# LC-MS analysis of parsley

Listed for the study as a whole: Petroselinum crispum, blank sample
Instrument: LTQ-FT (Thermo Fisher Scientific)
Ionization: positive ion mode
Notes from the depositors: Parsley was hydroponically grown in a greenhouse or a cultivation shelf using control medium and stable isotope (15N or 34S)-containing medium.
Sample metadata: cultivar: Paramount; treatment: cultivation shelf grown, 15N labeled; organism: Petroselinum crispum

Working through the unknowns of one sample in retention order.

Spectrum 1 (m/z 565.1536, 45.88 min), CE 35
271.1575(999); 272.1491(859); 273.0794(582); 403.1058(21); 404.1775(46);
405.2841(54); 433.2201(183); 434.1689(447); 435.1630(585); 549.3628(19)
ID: Composition C26H29O14+; not identified further. This scan alone may not settle the call. Some main peaks are unassigned, so the spectrum may be mixed.

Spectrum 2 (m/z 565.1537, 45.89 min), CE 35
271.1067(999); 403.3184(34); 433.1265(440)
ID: Composition C26H29O14+; not identified further. This scan alone may not settle the call. Some main peaks are unassigned, so the spectrum may be mixed.

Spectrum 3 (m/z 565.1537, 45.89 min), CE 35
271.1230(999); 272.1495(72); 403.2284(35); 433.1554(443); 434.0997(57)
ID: Composition C26H29O14+; not identified further. This scan alone may not settle the call. Some main peaks are unassigned, so the spectrum may be mixed.

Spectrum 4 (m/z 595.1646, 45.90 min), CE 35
286.1257(29); 301.1269(999) "C14H21O7+"; 433.2687(25); 463.1885(324)
ID: Composition C27H31O15+; not identified further. This scan alone may not settle the call. Confidence 0.91.
Ranked candidates: Peonidin 3-O-sambubioside, COc1cc(-c2[o+]c3cc(O)cc(O)c3cc2OC2OC(CO)C(O)C(O)C2OC2OCC(O)C(O)C2O)ccc1O as [M]+, p=0.04 | COc1cc(-c2[o+]c3cc(O)cc(O)c3cc2OC2OC(CO)C(OC3OC(CO)C(O)C3O)C(O)C2O)ccc1O as [M]+, p=0.04 | COc1ccc(-c2cc(=O)c3c(O)cc(OC4OC(CO)C(OC5OCC(O)C(O)C5O)C(O)C4O)cc3o2)cc1O as [M+H]+, p=0.03 | none of these, p=0.89

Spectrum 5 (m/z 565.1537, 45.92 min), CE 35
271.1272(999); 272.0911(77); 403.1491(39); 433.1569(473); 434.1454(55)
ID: Composition C26H29O14+; not identified further. This scan alone may not settle the call. Some main peaks are unassigned, so the spectrum may be mixed.

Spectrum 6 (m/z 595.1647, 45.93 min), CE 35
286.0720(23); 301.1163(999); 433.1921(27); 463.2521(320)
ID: Tentative composition C27H31O15+. This scan alone may not settle the call. Some main peaks are unassigned, so the spectrum may be mixed.

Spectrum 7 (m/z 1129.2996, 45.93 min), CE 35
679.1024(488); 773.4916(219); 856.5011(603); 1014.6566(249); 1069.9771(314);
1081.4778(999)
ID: Tentative composition C52H57O28+. This ion alone may not settle the call. Some main peaks are unassigned, so the spectrum may be mixed.

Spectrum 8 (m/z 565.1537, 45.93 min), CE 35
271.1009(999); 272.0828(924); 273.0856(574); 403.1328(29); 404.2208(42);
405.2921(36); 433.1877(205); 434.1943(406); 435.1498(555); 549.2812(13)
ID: Tentative composition C26H29O14+. This scan alone may not settle the call.

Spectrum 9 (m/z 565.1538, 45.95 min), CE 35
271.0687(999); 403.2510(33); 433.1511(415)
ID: Tentative composition C26H29O14+. This scan alone may not settle the call. Some main peaks are unassigned, so the spectrum may be mixed.

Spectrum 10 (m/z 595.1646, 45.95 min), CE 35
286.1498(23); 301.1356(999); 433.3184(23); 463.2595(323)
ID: Tentative composition C27H31O15+. This scan alone may not settle the call. Some main peaks are unassigned, so the spectrum may be mixed.

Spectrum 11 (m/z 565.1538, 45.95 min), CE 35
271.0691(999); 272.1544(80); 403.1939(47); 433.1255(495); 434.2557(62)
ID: Tentative composition C26H29O14+. This scan alone may not settle the call. Some main peaks are unassigned, so the spectrum may be mixed.

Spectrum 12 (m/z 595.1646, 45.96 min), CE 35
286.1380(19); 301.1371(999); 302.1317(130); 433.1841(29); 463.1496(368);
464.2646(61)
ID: Tentative composition C27H31O15+. This scan alone may not settle the call. Some main peaks are unassigned, so the spectrum may be mixed.

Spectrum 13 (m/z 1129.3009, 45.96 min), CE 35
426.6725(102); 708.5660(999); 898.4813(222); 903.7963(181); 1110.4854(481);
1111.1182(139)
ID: Tentative composition C52H57O28+. This ion alone may not settle the call. Some main peaks are unassigned, so the spectrum may be mixed.

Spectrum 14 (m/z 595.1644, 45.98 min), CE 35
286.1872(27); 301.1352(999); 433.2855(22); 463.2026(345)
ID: Tentative composition C27H31O15+. This scan alone may not settle the call. Some main peaks are unassigned, so the spectrum may be mixed.

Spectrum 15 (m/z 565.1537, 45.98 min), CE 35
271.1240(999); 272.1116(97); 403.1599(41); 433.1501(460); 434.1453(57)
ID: Composition C26H29O14+; not identified further. This scan alone may not settle the call. Some main peaks are unassigned, so the spectrum may be mixed.

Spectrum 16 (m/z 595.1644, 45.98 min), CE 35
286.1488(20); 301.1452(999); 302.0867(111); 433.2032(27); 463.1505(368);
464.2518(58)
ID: Tentative composition C27H31O15+. This scan alone may not settle the call.

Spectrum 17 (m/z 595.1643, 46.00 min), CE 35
286.2047(24); 301.1429(999) "C18H21O4+"; 433.2812(18); 463.1279(336)
ID: Tentative composition C27H31O15+. This scan alone may not settle the call. Confidence 0.88.

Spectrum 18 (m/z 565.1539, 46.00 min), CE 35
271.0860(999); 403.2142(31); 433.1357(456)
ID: Composition C26H29O14+; not identified further. This scan alone may not settle the call. Some main peaks are unassigned, so the spectrum may be mixed.

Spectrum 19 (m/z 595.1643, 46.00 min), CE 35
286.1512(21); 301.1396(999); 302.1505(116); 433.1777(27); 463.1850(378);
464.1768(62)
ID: Tentative composition C27H31O15+. This scan alone may not settle the call. Some main peaks are unassigned, so the spectrum may be mixed.

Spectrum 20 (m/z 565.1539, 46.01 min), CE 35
271.1182(999) "C13H19O6+"; 272.1297(92); 403.2164(39); 433.1182(486); 434.1278(64)
ID: Tentative composition C26H29O14+. This scan alone may not settle the call. Confidence 0.90.
Ranked candidates: Apiin, O=c1cc(-c2ccc(O)cc2)oc2cc(OC3OC(CO)C(O)C(O)C3OC3OCC(O)(CO)C3O)cc(O)c12 as [M+H]+, p=0.21 | Pelargonidin 3-lathyroside, OCC1OC(Oc2cc3c(O)cc(O)cc3[o+]c2-c2ccc(O)cc2)C(OC2OCC(O)C(O)C2O)C(O)C1O as [M]+, p=0.04 | none of these, p=0.75

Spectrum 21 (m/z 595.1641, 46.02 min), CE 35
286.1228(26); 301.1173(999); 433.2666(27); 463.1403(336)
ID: Tentative composition C27H31O15+. This scan alone may not settle the call. Some main peaks are unassigned, so the spectrum may be mixed.

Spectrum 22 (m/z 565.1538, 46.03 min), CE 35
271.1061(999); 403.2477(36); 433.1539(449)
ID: Tentative composition C26H29O14+. This scan alone may not settle the call. Some main peaks are unassigned, so the spectrum may be mixed.

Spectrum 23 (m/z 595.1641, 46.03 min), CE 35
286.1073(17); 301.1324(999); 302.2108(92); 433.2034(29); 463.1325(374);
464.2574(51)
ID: Tentative composition C27H31O15+. This scan alone may not settle the call. Some main peaks are unassigned, so the spectrum may be mixed.

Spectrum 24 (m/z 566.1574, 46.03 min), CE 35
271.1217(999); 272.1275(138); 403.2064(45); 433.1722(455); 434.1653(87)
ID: Tentative composition C26H29O14+. What was isolated is the M+1 isotope of that ion.

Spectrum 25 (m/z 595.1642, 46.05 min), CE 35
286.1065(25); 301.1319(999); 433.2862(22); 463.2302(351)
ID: Tentative composition C27H31O15+. This scan alone may not settle the call. Some main peaks are unassigned, so the spectrum may be mixed.

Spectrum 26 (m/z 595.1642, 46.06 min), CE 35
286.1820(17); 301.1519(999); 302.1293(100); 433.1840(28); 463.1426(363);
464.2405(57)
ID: Tentative composition C27H31O15+. This scan alone may not settle the call.

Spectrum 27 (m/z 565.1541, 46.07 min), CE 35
271.1321(999) "C17H19O3+"; 272.1042(163) "C16H16O4+•"; 403.2094(41); 433.1298(453) "C25H21O7+"; 434.1292(113)
ID: Composition C26H29O14+; not identified further. This scan alone may not settle the call. Confidence 0.91.
Ranked candidates for C26H28O14 [M+H]+: CC(=O)OCC1OC(OC2=CC(=O)c3c(O)c(C)c(C)c(O)c3C2=O)C(OC(C)=O)C(OC(C)=O)C1OC(C)=O, p=0.05 | Schaftoside, O=c1cc(-c2ccc(O)cc2)oc2c(C3OCC(O)C(O)C3O)c(O)c(C3OC(CO)C(O)C(O)C3O)c(O)c12, p=0.05 | none of these, p=0.90

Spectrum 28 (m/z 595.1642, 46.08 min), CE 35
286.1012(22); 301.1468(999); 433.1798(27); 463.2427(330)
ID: Tentative composition C27H31O15+. This scan alone may not settle the call.

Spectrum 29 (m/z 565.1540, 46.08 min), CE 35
271.1015(999) "C9H19O9+"; 403.1597(38); 433.1280(437) "C25H21O7+"
ID: Tentative composition C26H29O14+. This scan alone may not settle the call. Confidence 0.77.
Ranked candidates for C26H28O14 [M+H]+: Apiin, O=c1cc(-c2ccc(O)cc2)oc2cc(OC3OC(CO)C(O)C(O)C3OC3OCC(O)(CO)C3O)cc(O)c12, p=0.30 | none of these, p=0.70
